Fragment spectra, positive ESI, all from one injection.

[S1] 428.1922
69.0703  12.2 [C5H9+]
81.0703  9.8 [C6H9+]
90.0206  6.3
93.0698  5.6 [C7H9+]
95.0855  6.7 [C7H11+]
98.9842  5.4
130.0501  9.8 [C5H8NO3+]
134.9859  5.5
155.0096  43.4
170.8303  5.8
182.0811  36.8 [C9H12NO3+]
199.1093  7.9 [C12H16NaO+]
227.1068  39.2 [C15H15O2+]
228.1180  6.1
235.0734  5.9 [C14H12NaO2+]
254.0915  9.0 [C14H12N3O2+]
313.2724  29.7
428.1934  100.0 [C24H27N3NaO3+ (precursor)]
Call: Likely formula C24H27N3O3 ([M+Na]+, ion C24H27N3NaO3+). This ion alone may not settle the call. RT 8.9 min.

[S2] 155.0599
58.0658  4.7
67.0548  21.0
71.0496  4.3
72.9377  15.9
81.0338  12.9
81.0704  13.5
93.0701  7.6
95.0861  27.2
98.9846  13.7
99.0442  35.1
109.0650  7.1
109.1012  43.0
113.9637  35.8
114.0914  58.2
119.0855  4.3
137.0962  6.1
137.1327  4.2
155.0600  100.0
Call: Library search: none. No confident formula. Fragments with one fitting formula: 109.0650 C7H9O+, 81.0704 C6H9+, 81.0338 C5H5O+, 58.0658 C3H8N+. RT 8.8 min.

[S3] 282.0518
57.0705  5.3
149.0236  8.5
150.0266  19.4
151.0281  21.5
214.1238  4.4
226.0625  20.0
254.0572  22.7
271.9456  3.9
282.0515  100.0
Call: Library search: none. No confident formula. Precursor loses CO to 254.0572. Fragments with one fitting formula: 57.0705 C4H9+. RT 8.7 min.

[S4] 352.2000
69.0704  11.8 [C5H9+]
74.0969  4.5 [C4H12N+]
185.0715  10.8 [C11H9N2O+]
201.0904  3.2
215.1065  5.1 [C14H15O2+]
225.0912  4.6 [C15H13O2+]
243.1014  25.4 [C13H13N3O2+•]
244.1074  3.4
253.1338  3.0
280.1065  9.3
283.1301  12.7
284.1382  100.0 [C16H18N3O2+ (loss of C5H8)]
285.1429  13.5
289.1800  3.7
296.1386  29.8 [C17H18N3O2+ (loss of C4H8)]
299.1641  3.9
309.1214  5.3
334.1537  4.7
Call: Likely formula C21H25N3O2 ([M+H]+, ion C21H26N3O2+). RT 8.8 min.

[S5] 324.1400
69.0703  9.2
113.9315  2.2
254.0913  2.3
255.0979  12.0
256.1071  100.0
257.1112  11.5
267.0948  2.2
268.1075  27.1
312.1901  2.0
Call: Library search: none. No confident formula. Fragments with one fitting formula: 69.0703 C5H9+. RT 8.6 min.

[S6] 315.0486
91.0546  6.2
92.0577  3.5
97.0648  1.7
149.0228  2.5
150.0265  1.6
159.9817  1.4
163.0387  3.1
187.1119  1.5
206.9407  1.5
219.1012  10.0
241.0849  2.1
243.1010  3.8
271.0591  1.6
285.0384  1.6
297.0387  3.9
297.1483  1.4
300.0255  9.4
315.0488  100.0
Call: Composition C16H11O7+; not identified further. RT 8.9 min.

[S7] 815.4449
237.1377  5.5 [C16H17N2+]
266.0914  6.8 [C15H12N3O2+]
268.1071  100.0 [C15H14N3O2+]
269.1091  6.9
320.1371  9.1
321.1430  5.0
322.1534  57.5
323.1575  6.1
334.1530  45.8
335.1562  16.2
336.1687  52.4
337.1717  5.6
338.1479  8.1
339.1545  11.2 [C16H23N2O6+]
340.1635  40.7
341.1663  3.9
352.1636  15.1
390.2162  4.3
Call: Tentative composition C48H59N6O6+. This ion alone may not settle the call. RT 8.9 min.

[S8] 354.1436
69.0704  100.0 [C5H9+]
113.0598  9.9 [C6H9O2+]
130.0650  41.2 [C9H8N+]
131.0696  5.1
141.1427  4.3
198.1278  19.0 [C14H16N+]
207.0285  63.7
212.0819  27.1 [C12H10N3O+]
213.0642  4.5
226.1227  5.1 [C15H16NO+]
240.0751  41.1
241.1318  7.2
244.2657  4.4
252.9516  4.1
257.0788  66.1 [C13H11N3O3+•]
258.0866  58.9 [C13H12N3O3+ (loss of C6H8O)]
286.0833  29.1 [C14H12N3O4+ (loss of C5H8)]
286.1155  6.1
Call: Tentative composition C19H20N3O4+. RT 8.7 min.
Chance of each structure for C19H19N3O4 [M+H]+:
Cc1[nH]c2ccccc2c1C(=O)CN1C(=O)C(=O)N(C2CCCC2)C1=O 0.11
not listed 0.89

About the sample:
Listed for the study as a whole: Bacteria, Fungi
Acquired on: Q Exactive Plus
Setting: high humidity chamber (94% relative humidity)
Material: building material coupon swab
Title: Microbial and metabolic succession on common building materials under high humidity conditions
Tags: metabolomics, built environment
